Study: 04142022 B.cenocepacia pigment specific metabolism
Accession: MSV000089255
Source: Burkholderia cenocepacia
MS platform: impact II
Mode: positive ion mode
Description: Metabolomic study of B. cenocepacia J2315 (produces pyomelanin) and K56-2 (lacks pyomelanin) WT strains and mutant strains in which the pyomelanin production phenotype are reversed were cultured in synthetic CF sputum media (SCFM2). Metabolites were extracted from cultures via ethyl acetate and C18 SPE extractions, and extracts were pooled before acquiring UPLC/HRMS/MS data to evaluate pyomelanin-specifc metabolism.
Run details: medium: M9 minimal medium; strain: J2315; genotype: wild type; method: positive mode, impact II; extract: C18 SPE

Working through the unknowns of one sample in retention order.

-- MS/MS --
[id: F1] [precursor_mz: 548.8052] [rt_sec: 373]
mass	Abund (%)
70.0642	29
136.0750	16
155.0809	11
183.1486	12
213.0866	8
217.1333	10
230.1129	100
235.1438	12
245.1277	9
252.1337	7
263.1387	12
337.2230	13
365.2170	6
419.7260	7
Fragments with one fitting formula: 155.0809 C7H11N2O2+, 136.0750 C8H10NO+, 70.0642 C4H8N+. Commonly read as 136.0750 (tyrosine immonium), 70.0642 (proline immonium), though other structures fit.

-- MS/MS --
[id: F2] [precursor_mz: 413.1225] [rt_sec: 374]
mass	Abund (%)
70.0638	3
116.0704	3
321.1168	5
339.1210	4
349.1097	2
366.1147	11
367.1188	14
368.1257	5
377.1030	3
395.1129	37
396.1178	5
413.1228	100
Candidate ion formulas, none certain: C20H18FN4O5+ (70% of fragment height). Precursor loses C2H2O3 to 339.1210. Fragments with one fitting formula: 116.0704 C5H10NO2+.

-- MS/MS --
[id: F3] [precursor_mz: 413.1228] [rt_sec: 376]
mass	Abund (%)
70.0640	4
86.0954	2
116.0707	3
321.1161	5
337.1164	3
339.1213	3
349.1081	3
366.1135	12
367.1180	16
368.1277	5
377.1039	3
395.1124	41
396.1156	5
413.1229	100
Candidate ion formulas, none certain: C23H17N4O4+ (52% of fragment height). Precursor loses H2O to 395.1124, CH2O2 to 367.1180.

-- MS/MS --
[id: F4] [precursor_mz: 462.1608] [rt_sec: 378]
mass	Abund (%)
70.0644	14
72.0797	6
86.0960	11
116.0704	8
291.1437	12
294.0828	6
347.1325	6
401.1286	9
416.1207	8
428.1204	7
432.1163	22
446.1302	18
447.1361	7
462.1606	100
Fragments with one fitting formula: 116.0704 C5H10NO2+, 86.0960 C5H12N+, 70.0644 C4H8N+. Commonly read as 86.0960 (leucine or isoleucine immonium), 70.0644 (proline immonium), though other structures fit.

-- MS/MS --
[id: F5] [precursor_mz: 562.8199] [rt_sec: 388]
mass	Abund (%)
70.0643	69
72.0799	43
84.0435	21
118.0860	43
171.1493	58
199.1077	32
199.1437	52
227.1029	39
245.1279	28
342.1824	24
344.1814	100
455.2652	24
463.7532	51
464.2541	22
Fragments with one fitting formula: 118.0860 C5H12NO2+, 84.0435 C4H6NO+, 72.0799 C4H10N+, 70.0643 C4H8N+. Commonly read as 84.0435 (glutamate or glutamine fragment), 70.0643 (proline immonium), though other structures fit.

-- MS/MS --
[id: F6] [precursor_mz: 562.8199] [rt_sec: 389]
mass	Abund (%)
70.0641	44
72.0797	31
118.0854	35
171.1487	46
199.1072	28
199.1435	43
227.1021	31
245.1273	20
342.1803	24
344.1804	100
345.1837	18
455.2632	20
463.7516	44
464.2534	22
Fragments with one fitting formula: 171.1487 C9H19N2O+, 118.0854 C5H12NO2+.

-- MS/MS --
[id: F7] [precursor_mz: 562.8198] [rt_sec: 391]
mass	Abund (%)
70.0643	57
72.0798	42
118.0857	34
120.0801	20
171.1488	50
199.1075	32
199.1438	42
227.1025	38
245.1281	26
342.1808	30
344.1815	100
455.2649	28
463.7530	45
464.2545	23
Fragments with one fitting formula: 171.1488 C9H19N2O+, 120.0801 C8H10N+, 118.0857 C5H12NO2+, 72.0798 C4H10N+, 70.0643 C4H8N+. Commonly read as 120.0801 (phenylalanine immonium), 70.0643 (proline immonium), though other structures fit.

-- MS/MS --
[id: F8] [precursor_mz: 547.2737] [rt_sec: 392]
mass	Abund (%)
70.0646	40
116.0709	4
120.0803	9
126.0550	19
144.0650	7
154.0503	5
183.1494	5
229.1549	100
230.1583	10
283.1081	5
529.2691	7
Fragments with one fitting formula: 144.0650 C6H10NO3+, 126.0550 C6H8NO2+, 120.0803 C8H10N+, 70.0646 C4H8N+. Commonly read as 70.0646 (proline immonium), though other structures fit.

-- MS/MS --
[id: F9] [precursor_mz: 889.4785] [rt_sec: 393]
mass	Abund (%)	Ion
70.0643	14	C4H8N+
155.0814	11	C7H11N2O2+
217.1335	22
229.1550	72
230.1585	8
235.1444	11
245.1287	21
263.1393	20	C17H17N3+•
286.1767	28	C14H20N7+
360.1919	8	C20H22N7+
383.2295	100
384.2327	19
399.2038	6	C26H27N2O2+
889.4805	92	C46H65N8O10+ precursor
[M+H]+ of C46H64N8O10; a weak lead is CCC(C)C(NC(=O)C1CCCN1C(=O)CNC(=O)C1CCCN1C(=O)C(Cc1ccccc1)NC(=O)C1CCCN1C(=O)C(Cc1ccc(O)cc1)NC(=O)C(N)C(C)C)C(=O)O or something close to it. Likely class: Carboxylic acids and derivatives.
Ranked candidates for C46H64N8O10 [M+H]+: CCC(C)C(NC(=O)C1CCCN1C(=O)CNC(=O)C1CCCN1C(=O)C(Cc1ccccc1)NC(=O)C1CCCN1C(=O)C(Cc1ccc(O)cc1)NC(=O)C(N)C(C)C)C(=O)O 0.37; CCC(C)C(NC(=O)C1CCCN1C(=O)CNC(=O)C1CCCN1C(=O)C(Cc1ccccc1)NC(=O)C1CCCN1C(=O)C(NC(=O)C(N)Cc1ccc(O)cc1)C(C)C)C(=O)O (in silico) 0.03; not listed 0.60

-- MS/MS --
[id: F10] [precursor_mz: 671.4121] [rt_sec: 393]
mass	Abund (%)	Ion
70.0645	40	C4H8N+
120.0809	29	C8H10N+
126.0551	18	C6H8NO2+
171.1491	13	C9H19N2O+
195.1128	15	C10H15N2O2+
217.1350	39
245.1290	40
263.1407	14
279.1699	17	C15H23N2O3+
360.1934	13	C24H26NO2+
376.2247	38	C25H30NO2+
473.2762	100	C27H39NO6+•
474.2808	31
671.4117	69	C35H55N6O7+ precursor
[M+H]+ of C35H54N6O7; a weak lead is CC(C)CC(NC(=O)C(Cc1ccccc1)NC(=O)C1CCCN1C(=O)C1CCCN1C(=O)C(NC(=O)C(N)C(C)C)C(C)C)C(=O)O or something close to it. Likely class: Polypeptides.
Ranked candidates for C35H54N6O7 [M+H]+: CC(C)CC(NC(=O)C(Cc1ccccc1)NC(=O)C1CCCN1C(=O)C1CCCN1C(=O)C(NC(=O)C(N)C(C)C)C(C)C)C(=O)O 0.59; CCC(C)C(NC(=O)C(Cc1ccccc1)NC(=O)C1CCCN1C(=O)C1CCCN1C(=O)C(NC(=O)C(N)C(C)C)C(C)C)C(=O)O (in silico) 0.04; not listed 0.37

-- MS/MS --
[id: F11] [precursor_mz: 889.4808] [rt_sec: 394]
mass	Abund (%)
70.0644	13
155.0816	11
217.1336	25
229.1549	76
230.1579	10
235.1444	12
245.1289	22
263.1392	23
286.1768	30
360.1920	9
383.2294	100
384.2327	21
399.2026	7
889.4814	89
[M+H]+ of C46H64N8O10; a weak lead is CCC(C)C(NC(=O)C1CCCN1C(=O)CNC(=O)C1CCCN1C(=O)C(Cc1ccccc1)NC(=O)C1CCCN1C(=O)C(Cc1ccc(O)cc1)NC(=O)C(N)C(C)C)C(=O)O or something close to it.

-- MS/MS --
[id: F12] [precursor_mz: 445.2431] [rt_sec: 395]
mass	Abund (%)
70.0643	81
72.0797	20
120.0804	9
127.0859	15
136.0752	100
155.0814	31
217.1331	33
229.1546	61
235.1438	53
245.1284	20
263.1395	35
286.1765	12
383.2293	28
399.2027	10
Fragments with one fitting formula: 136.0752 C8H10NO+, 127.0859 C6H11N2O+, 120.0804 C8H10N+, 70.0643 C4H8N+. Commonly read as 136.0752 (tyrosine immonium), 70.0643 (proline immonium), though other structures fit.

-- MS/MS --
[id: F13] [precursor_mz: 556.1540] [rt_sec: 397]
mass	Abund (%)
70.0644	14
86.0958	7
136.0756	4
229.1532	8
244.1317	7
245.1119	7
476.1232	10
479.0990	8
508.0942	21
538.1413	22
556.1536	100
Precursor loses H2O to 538.1413. Fragments with one fitting formula: 136.0756 C8H10NO+, 86.0958 C5H12N+, 70.0644 C4H8N+. Commonly read as 136.0756 (tyrosine immonium), 86.0958 (leucine or isoleucine immonium), 70.0644 (proline immonium), though other structures fit.

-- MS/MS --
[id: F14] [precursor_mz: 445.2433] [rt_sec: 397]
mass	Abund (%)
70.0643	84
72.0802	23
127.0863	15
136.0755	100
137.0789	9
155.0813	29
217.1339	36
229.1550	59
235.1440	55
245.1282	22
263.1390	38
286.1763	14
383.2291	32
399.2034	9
Fragments with one fitting formula: 155.0813 C7H11N2O2+, 136.0755 C8H10NO+, 127.0863 C6H11N2O+, 72.0802 C4H10N+, 70.0643 C4H8N+. Commonly read as 136.0755 (tyrosine immonium), 70.0643 (proline immonium), though other structures fit.

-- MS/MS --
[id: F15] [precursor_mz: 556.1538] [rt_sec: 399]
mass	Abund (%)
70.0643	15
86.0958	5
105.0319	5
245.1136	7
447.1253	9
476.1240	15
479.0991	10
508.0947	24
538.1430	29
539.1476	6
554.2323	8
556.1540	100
Precursor loses H2O to 538.1430. Fragments with one fitting formula: 86.0958 C5H12N+, 70.0643 C4H8N+. Commonly read as 86.0958 (leucine or isoleucine immonium), 70.0643 (proline immonium), though other structures fit.

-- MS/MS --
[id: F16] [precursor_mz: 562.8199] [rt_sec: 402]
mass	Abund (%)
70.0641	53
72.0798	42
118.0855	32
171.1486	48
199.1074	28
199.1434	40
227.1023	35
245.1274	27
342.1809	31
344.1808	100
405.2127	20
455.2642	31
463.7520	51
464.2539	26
Fragments with one fitting formula: 171.1486 C9H19N2O+, 118.0855 C5H12NO2+, 72.0798 C4H10N+, 70.0641 C4H8N+. Commonly read as 70.0641 (proline immonium), though other structures fit.

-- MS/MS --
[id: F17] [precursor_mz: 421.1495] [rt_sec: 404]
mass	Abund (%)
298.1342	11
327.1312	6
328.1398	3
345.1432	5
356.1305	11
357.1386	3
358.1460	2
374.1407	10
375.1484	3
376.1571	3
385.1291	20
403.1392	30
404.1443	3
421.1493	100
Candidate ion formulas, none certain: C20H26N2O6P+ (57% of fragment height). Precursor loses H2O to 403.1392, 2 H2O to 385.1291.

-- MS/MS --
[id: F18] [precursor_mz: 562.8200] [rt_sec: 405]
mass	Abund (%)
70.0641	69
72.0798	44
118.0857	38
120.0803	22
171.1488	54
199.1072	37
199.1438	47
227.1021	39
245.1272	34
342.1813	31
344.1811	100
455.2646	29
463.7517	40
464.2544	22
Fragments with one fitting formula: 171.1488 C9H19N2O+, 120.0803 C8H10N+, 118.0857 C5H12NO2+, 72.0798 C4H10N+. Commonly read as 120.0803 (phenylalanine immonium), though other structures fit.

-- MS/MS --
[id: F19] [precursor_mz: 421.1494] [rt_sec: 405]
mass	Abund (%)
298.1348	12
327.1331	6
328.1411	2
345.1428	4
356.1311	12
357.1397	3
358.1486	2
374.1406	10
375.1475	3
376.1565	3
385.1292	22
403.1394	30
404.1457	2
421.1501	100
Precursor loses H2O to 403.1394, 2 H2O to 385.1292.

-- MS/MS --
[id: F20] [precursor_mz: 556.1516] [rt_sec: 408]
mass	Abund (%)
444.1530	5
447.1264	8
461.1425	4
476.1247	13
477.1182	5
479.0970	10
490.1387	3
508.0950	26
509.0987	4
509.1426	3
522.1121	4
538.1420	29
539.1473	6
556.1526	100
Candidate ion formulas, none certain: C30H26N3O6S+ (70% of fragment height). Precursor loses H2O to 538.1420.

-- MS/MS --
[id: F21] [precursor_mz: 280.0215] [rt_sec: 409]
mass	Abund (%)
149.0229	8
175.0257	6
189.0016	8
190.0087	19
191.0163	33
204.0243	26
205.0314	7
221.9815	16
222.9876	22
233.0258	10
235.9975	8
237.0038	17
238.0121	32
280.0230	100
Candidate ion formulas, none certain: C7H10N3O7S+ (86% of fragment height).

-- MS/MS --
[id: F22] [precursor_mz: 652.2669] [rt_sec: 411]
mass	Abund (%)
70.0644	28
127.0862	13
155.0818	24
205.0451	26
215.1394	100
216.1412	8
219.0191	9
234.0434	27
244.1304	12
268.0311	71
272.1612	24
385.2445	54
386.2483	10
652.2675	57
Fragments with one fitting formula: 127.0862 C6H11N2O+, 70.0644 C4H8N+. Commonly read as 70.0644 (proline immonium), though other structures fit.

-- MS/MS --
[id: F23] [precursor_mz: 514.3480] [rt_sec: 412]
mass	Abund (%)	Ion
70.0644	10	C4H8N+
116.0700	8	C5H10NO2+
140.1072	17	C8H14NO+
154.1222	100	C9H16NO+
155.1249	8
157.1328	24	C8H17N2O+
171.1489	86	C9H19N2O+
172.1519	8
245.1136	11
309.2181	6
327.2276	75
328.2320	11
341.2439	53
342.2454	9
Tentative composition C26H48N3O7+. This scan alone may not settle the call.

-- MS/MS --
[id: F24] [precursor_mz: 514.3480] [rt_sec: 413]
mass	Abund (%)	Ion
70.0641	13	C4H8N+
116.0704	9	C5H10NO2+
140.1066	50	C8H14NO+
154.1224	98	C9H16NO+
155.1255	11
157.1334	47	C8H17N2O+
171.1494	66
172.1524	8
245.1138	14	C13H15N3O2+•
268.0318	6
309.2192	7
327.2274	100	C17H31N2O4+
328.2295	18
341.2424	41	C18H33N2O4+
Tentative composition C26H48N3O7+. This scan alone may not settle the call.

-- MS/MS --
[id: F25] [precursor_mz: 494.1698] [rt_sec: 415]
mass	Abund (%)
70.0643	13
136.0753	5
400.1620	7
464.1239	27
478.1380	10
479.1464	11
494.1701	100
Candidate ion formulas, none certain: C24H29N3NaO5S+ (100% of fragment height). Fragments with one fitting formula: 136.0753 C8H10NO+, 70.0643 C4H8N+. Commonly read as 136.0753 (tyrosine immonium), 70.0643 (proline immonium), though other structures fit.

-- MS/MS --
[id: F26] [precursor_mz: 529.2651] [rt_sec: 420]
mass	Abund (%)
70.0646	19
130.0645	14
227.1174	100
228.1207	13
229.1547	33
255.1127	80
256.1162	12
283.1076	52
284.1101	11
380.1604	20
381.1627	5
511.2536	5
Tentative composition C27H37N4O7+. Another ion of the same compound would help confirm this.

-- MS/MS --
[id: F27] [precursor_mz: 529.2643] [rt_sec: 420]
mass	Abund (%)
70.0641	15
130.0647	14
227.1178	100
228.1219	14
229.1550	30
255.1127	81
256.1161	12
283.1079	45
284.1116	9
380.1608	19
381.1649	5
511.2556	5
Tentative composition C27H37N4O7+. Another ion of the same compound would help confirm this.

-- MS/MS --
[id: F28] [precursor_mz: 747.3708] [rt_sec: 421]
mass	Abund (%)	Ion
70.0644	41	C4H8N+
86.0957	27	C5H12N+
116.0706	16	C5H10NO2+
136.0758	7	C8H10NO+
233.1283	100
234.1319	14
261.1234	26
279.1343	9	C15H15N6+
376.1866	47
377.1893	9
604.3135	5	C38H42N3O4+
632.3075	32
633.3093	11
747.3710	28	C39H51N6O9+ precursor
C39H51N6O9+; most likely C39H50N6O9 as [M+H]+. No structure assigned. Likely class: Polypeptides.
Ranked candidates for C39H50N6O9 [M+H]+: CC(C)CC(NC(=O)C(Cc1ccccc1)NC(=O)C1CCC(=O)N1)C(=O)N1CCCC1C(=O)NC(Cc1ccc(O)cc1)C(=O)N1CCCC1C(=O)O (in silico) 0.16; not listed 0.84

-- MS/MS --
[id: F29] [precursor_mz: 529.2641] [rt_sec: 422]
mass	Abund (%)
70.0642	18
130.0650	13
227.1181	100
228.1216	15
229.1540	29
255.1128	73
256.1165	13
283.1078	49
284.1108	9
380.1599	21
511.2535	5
Tentative composition C27H37N4O7+. Another ion of the same compound would help confirm this.
